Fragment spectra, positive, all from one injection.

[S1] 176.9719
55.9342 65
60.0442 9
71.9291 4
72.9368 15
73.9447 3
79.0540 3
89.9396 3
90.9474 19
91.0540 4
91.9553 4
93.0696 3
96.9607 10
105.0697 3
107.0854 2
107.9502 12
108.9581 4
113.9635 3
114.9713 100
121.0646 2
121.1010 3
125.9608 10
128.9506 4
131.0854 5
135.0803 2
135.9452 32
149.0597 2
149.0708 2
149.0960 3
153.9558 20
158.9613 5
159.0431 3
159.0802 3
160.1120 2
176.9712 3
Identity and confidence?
Reads as inorganic or metal-containing ion. tR 1.0 min.

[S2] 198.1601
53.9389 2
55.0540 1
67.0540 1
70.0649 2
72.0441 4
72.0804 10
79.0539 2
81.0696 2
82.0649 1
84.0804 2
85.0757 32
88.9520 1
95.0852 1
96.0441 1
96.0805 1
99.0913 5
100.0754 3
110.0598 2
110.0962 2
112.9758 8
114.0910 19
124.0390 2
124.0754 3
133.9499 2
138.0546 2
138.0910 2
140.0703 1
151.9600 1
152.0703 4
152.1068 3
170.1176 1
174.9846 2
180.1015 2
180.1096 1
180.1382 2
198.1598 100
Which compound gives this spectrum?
C10H20N3O+; most likely C10H19N3O as [M+H]+. No structure assigned. tR 1.0 min.
Assigned peaks: 70.0649 C4H8N+ (loss of C6H12N2O); 72.0441 C3H6NO+ (loss of C7H14N2); 72.0804 C4H10N+ (loss of C6H10N2O); 79.0539 C6H7+ (loss of C4H13N3O); 81.0696 C6H9+ (loss of C4H11N3O); 82.0649 C5H8N+ (loss of C5H12N2O); 84.0804 C5H10N+ (loss of C5H10N2O); 85.0757 C4H9N2+ (loss of C6H11NO); 99.0913 C5H11N2+ (loss of C5H9NO); 100.0754 C5H10NO+ (loss of C5H10N2); 110.0598 C6H8NO+ (loss of C4H12N2); 110.0962 C7H12N+ (loss of C3H8N2O); 114.0910 C6H12NO+ (loss of C4H8N2); 124.0754 C7H10NO+ (loss of C3H10N2); 138.0910 C8H12NO+ (loss of C2H8N2); 152.1068 C9H14NO+ (loss of CH6N2); 198.1598 C10H20N3O+ precursor

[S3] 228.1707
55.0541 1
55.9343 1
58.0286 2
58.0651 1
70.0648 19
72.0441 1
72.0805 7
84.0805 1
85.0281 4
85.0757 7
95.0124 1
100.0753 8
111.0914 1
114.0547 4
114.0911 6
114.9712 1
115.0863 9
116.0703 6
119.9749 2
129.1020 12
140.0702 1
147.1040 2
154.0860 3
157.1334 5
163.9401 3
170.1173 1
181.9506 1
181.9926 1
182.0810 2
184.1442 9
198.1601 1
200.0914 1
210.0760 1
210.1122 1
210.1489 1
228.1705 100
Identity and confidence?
Ion formula probably C11H22N3O2+. The call may need more than this one scan. tR 1.0 min.
Assigned peaks: 58.0286 C2H4NO+ (loss of C9H18N2O); 70.0648 C4H8N+ (loss of C7H14N2O2); 72.0441 C3H6NO+ (loss of C8H16N2O); 72.0805 C4H10N+ (loss of C7H12N2O2); 85.0281 C4H5O2+ (loss of C7H17N3); 85.0757 C4H9N2+ (loss of C7H13NO2); 95.0124 C5H3O2+ (loss of C6H19N3); 100.0753 C5H10NO+ (loss of C6H12N2O); 111.0914 C6H11N2+ (loss of C5H11NO2); 114.0547 C5H8NO2+ (loss of C6H14N2); 114.0911 C6H12NO+ (loss of C5H10N2O); 115.0863 C5H11N2O+ (loss of C6H11NO); 116.0703 C5H10NO2+ (loss of C6H12N2); 129.1020 C6H13N2O+ (loss of C5H9NO); 147.1040 C10H13N+•; 154.0860 C8H12NO2+ (loss of C3H10N2); 157.1334 C8H17N2O+ (loss of C3H5NO); 184.1442 C9H18N3O+ (loss of C2H4O); 198.1601 C10H20N3O+ (loss of CH2O); 228.1705 C11H22N3O2+ precursor

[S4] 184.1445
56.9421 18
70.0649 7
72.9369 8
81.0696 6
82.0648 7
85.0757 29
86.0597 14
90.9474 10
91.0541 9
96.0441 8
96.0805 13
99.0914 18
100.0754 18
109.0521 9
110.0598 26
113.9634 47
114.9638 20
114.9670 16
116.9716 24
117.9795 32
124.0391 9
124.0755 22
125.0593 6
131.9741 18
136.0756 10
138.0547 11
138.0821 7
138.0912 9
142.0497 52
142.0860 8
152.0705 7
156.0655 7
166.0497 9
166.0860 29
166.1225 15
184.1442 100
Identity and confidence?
Ion formula probably C9H18N3O+. The call may need more than this one scan. tR 1.0 min.

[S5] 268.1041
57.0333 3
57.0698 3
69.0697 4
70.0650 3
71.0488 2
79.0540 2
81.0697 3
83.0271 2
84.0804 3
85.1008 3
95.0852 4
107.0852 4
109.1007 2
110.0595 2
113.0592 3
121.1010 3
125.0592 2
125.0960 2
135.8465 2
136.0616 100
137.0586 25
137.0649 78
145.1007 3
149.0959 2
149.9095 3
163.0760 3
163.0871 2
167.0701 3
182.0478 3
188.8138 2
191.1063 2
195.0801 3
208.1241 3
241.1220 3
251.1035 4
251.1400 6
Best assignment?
[M+H]+ of C10H13N5O4; a weak lead is Adenosine, Nc1ncnc2c1ncn2C1OC(CO)C(O)C1O or something close to it. tR 1.0 min.
Structure candidates for C10H13N5O4 [M+H]+, most likely first: Adenosine, Nc1ncnc2c1ncn2C1OC(CO)C(O)C1O 0.11; 2-(6-aminopurin-9-yl)oxane-3,4,5-triol, Nc1ncnc2c1ncn2C1OCC(O)C(O)C1O 0.06; 2-(hydroxymethyl)-5-(2-imino-1H-purin-9-yl)oxolane-3,4-diol, N=c1nc2c(c[nH]1)ncn2C1OC(CO)C(O)C1O 0.05; none of these 0.78
Assigned peaks: 136.0616 C5H6N5+ (loss of C5H8O4)

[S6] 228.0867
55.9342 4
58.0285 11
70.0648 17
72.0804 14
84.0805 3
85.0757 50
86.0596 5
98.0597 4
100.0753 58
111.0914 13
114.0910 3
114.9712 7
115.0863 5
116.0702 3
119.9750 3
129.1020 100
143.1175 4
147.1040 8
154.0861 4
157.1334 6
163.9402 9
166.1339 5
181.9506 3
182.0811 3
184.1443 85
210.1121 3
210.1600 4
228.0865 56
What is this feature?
The ion is C10H14NO5+. This ion alone may not settle the call. tR 1.0 min.

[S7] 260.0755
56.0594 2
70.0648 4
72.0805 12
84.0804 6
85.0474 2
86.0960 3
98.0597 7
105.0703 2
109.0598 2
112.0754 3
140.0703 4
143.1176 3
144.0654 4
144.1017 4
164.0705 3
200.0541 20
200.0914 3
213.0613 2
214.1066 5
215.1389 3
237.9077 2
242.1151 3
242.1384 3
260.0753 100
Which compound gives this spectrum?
C9H11N5NaO3+; most likely C9H11N5O3 as [M+Na]+. No structure assigned. This ion alone may not settle the call. tR 1.1 min.
Assigned peaks: 70.0648 C4H8N+ (loss of C5H3N4NaO3); 84.0804 C5H10N+ (loss of C4HN4NaO3); 98.0597 C5H8NO+ (loss of C4H3N4NaO2); 112.0754 C6H10NO+ (loss of C3HN4NaO2); 140.0703 C7H10NO2+ (loss of C2HN4NaO); 144.0654 C6H10NO3+ (loss of C3HN4Na); 200.0541 C7H7N5NaO+ (loss of C2H4O2); 213.0613 C8H8N5NaO+•; 260.0753 C9H11N5NaO3+ precursor

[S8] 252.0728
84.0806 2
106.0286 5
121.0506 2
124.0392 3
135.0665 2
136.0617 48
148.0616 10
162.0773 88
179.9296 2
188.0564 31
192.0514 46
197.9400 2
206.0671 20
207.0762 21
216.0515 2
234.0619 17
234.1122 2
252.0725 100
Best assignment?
[M+H]+ of C9H9N5O4; best candidate, uncertain: 2-(9H-purin-6-ylamino)butanedioic acid, O=C(O)CC(Nc1ncnc2[nH]cnc12)C(=O)O. tR 1.1 min.
Structure candidates for C9H9N5O4 [M+H]+, most likely first: 2-(9H-purin-6-ylamino)butanedioic acid, O=C(O)CC(Nc1ncnc2[nH]cnc12)C(=O)O 0.70; none of these 0.30
Assigned peaks: 106.0286 C6H4NO+ (loss of C3H6N4O3); 136.0617 C5H6N5+ (loss of C4H4O4); 148.0616 C6H6N5+ (loss of C3H4O4); 162.0773 C7H8N5+ (loss of C2H2O4); 188.0564 C8H6N5O+ (loss of CH2O2 + H2O); 192.0514 C7H6N5O2+ (loss of C2H4O2); 206.0671 C8H8N5O2+ (loss of CH2O2); 234.0619 C9H8N5O3+ (loss of H2O); 252.0725 C9H10N5O4+ precursor

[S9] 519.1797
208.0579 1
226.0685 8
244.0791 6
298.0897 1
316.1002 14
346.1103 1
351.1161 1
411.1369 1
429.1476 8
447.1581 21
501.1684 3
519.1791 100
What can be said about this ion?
Likely (NAG)(NAM)-None, CC(=O)NC1C(OC2C(CO)OC(O)C(NC(C)=O)C2OC(C)C(=O)O)OC(CO)C(O)C1O (C19H32N2O13, [M+Na]+). Likely class: Organooxygen compounds. tR 1.1 min.
Structure candidates for C19H32N2O13 [M+Na]+, most likely first: (NAG)(NAM)-None, CC(=O)NC1C(OC2C(CO)OC(O)C(NC(C)=O)C2OC(C)C(=O)O)OC(CO)C(O)C1O 0.74; CC(=O)NC(C=O)C(OC(C)C(=O)O)C(OC1OC(CO)C(O)C(O)C1NC(C)=O)C(O)CO 0.10; beta-MurNAc-(1->4)-GlcpNAc, CC(=O)NC1C(O)OC(CO)C(OC2OC(CO)C(O)C(OC(C)C(=O)O)C2NC(C)=O)C1O 0.03; none of these 0.13
Assigned peaks: 208.0579 C8H11NNaO4+; 226.0685 C8H13NNaO5+; 244.0791 C8H15NNaO6+; 316.1002 C11H19NNaO8+; 346.1103 C12H21NNaO9+ (loss of C7H11NO4); 411.1369 C16H24N2NaO9+ (loss of C3H8O4); 429.1476 C16H26N2NaO10+ (loss of C3H6O3); 447.1581 C16H28N2NaO11+ (loss of C3H4O2); 501.1684 C19H30N2NaO12+ (loss of H2O); 519.1791 C19H32N2NaO13+ precursor

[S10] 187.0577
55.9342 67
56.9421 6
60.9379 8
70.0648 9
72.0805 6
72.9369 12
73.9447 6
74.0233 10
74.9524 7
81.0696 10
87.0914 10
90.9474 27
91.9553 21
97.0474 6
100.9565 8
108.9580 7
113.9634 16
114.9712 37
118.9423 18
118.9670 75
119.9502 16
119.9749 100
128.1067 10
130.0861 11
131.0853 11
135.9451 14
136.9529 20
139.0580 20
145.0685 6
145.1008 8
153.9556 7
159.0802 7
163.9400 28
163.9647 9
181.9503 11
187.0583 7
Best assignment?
Ion formula probably C6H12NaO5+. A better scan would help confirm this. Some main peaks are unassigned, so the spectrum may be mixed. tR 1.1 min.

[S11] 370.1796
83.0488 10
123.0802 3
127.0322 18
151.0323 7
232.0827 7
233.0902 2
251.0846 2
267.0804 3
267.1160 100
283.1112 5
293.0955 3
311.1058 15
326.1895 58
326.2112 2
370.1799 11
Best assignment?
Losses from the precursor: CO2 to 326.1895, C3H9N to 311.1058. Candidate ion formulas, none certain: C17H28N3O4S+ 0.63; C25H24NO2+ 0.14. If right, neutral C17H27N3O4S, [M+H]+. Assuming C17H28N3O4S+: main product ions: 326.1895 C16H28N3O2S+, 311.1058 C14H19N2O4S+, 283.1112 C13H19N2O3S+, 267.1160 C13H19N2O2S+, 151.0323 C7H7N2S+, 127.0322 C5H7N2S+, 83.0488 C5H7O+. tR 1.1 min.

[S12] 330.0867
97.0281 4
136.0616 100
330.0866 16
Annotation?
By mass alone: 136.0616 C5H6N5+. Candidate ion formulas, none certain: C11H16N5O5S+ 0.87. If right, neutral C11H15N5O5S, [M+H]+. tR 1.1 min.

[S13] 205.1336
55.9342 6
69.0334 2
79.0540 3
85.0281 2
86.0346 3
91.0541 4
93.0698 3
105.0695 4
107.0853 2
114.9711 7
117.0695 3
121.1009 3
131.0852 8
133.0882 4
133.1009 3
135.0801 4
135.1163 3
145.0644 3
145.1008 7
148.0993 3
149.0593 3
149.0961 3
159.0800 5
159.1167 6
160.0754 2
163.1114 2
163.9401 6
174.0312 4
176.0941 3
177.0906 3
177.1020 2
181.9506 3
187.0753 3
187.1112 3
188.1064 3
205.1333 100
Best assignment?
Ion formula probably C12H17N2O+. tR 1.1 min.
Assigned peaks: 69.0334 C4H5O+ (loss of C8H12N2); 79.0540 C6H7+ (loss of C6H10N2O); 91.0541 C7H7+ (loss of C5H10N2O); 93.0698 C7H9+ (loss of C5H8N2O); 105.0695 C8H9+ (loss of C4H8N2O); 107.0853 C8H11+ (loss of C4H6N2O); 117.0695 C9H9+ (loss of C3H8N2O); 121.1009 C9H13+ (loss of C3H4N2O); 131.0852 C10H11+ (loss of C2H6N2O); 133.1009 C10H13+ (loss of C2H4N2O); 135.0801 C9H11O+ (loss of C3H6N2); 135.1163 C10H15+ (loss of C2H2N2O); 145.0644 C10H9O+ (loss of C2H8N2); 145.1008 C11H13+ (loss of CH4N2O); 148.0993 C9H12N2+•; 149.0961 C10H13O+ (loss of C2H4N2); 159.0800 C11H11O+ (loss of CH6N2); 160.0754 C10H10NO+ (loss of C2H7N); 163.1114 C11H15O+ (loss of CH2N2); 176.0941 C10H12N2O+•; 177.1020 C10H13N2O+ (loss of C2H4); 188.1064 C12H14NO+ (loss of NH3); 205.1333 C12H17N2O+ precursor

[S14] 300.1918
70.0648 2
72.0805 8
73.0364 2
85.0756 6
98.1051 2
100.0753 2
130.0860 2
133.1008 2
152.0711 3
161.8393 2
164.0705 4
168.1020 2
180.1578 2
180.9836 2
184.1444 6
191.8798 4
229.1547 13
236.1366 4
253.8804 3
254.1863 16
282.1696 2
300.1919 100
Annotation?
C14H26N3O4+; most likely C14H25N3O4 as [M+H]+. No structure assigned. tR 1.2 min.
Assigned peaks: 70.0648 C4H8N+; 72.0805 C4H10N+; 85.0756 C4H9N2+; 100.0753 C5H10NO+; 130.0860 C6H12NO2+ (loss of C8H14N2O2); 133.1008 C10H13+ (loss of C4H13N3O4); 152.0711 C8H10NO2+ (loss of C6H16N2O2); 164.0705 C9H10NO2+ (loss of C5H16N2O2); 168.1020 C9H14NO2+ (loss of C5H12N2O2); 184.1444 C9H18N3O+ (loss of C5H8O3); 229.1547 C11H21N2O3+ (loss of C3H5NO); 254.1863 C13H24N3O2+ (loss of CH2O2); 300.1919 C14H26N3O4+ precursor

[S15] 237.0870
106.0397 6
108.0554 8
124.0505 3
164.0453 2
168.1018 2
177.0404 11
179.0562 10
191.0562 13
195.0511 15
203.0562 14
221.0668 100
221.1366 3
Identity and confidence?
By mass alone: 108.0554 C5H6N3+, 106.0397 C5H4N3+. tR 1.2 min.

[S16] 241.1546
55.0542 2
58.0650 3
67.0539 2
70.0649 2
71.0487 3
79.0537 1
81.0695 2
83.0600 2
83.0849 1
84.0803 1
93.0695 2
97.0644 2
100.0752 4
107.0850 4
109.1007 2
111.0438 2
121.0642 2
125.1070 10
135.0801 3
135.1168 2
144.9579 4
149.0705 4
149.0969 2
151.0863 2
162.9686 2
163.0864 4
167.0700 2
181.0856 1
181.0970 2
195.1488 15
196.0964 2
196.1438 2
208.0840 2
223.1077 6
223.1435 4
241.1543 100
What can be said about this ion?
C12H21N2O3+; most likely C12H20N2O3 as [M+H]+. No structure assigned. tR 1.2 min.
Assigned peaks: 55.0542 C4H7+ (loss of C8H14N2O3); 58.0650 C3H8N+ (loss of C9H13NO3); 67.0539 C5H7+ (loss of C7H14N2O3); 70.0649 C4H8N+ (loss of C8H13NO3); 71.0487 C4H7O+ (loss of C8H14N2O2); 79.0537 C6H7+ (loss of C6H14N2O3); 81.0695 C6H9+ (loss of C6H12N2O3); 83.0600 C4H7N2+ (loss of C8H14O3); 83.0849 C6H11+ (loss of C6H10N2O3); 84.0803 C5H10N+ (loss of C7H11NO3); 93.0695 C7H9+ (loss of C5H12N2O3); 97.0644 C6H9O+ (loss of C6H12N2O2); 100.0752 C5H10NO+ (loss of C7H11NO2); 107.0850 C8H11+ (loss of C4H10N2O3); 109.1007 C8H13+ (loss of C4H8N2O3); 111.0438 C6H7O2+ (loss of C6H14N2O); 121.0642 C8H9O+ (loss of C4H12N2O2); 125.1070 C7H13N2+ (loss of C5H8O3); 135.0801 C9H11O+ (loss of C3H10N2O2); 135.1168 C10H15+ (loss of C2H6N2O3); 151.0863 C8H11N2O+ (loss of C4H10O2); 163.0864 C9H11N2O+ (loss of C3H10O2); 167.0700 C9H11O3+ (loss of C3H10N2); 181.0856 C10H13O3+ (loss of C2H8N2); 181.0970 C9H13N2O2+ (loss of C3H8O); 195.1488 C11H19N2O+ (loss of CH2O2); 196.0964 C10H14NO3+ (loss of C2H7N); 223.1435 C12H19N2O2+ (loss of H2O); 241.1543 C12H21N2O3+ precursor

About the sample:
Instrument: Orbitrap Fusion Lumos
This injection: method: positive mode, MS2, Orbitrap Fusion Lumos; material: algal extract
Study: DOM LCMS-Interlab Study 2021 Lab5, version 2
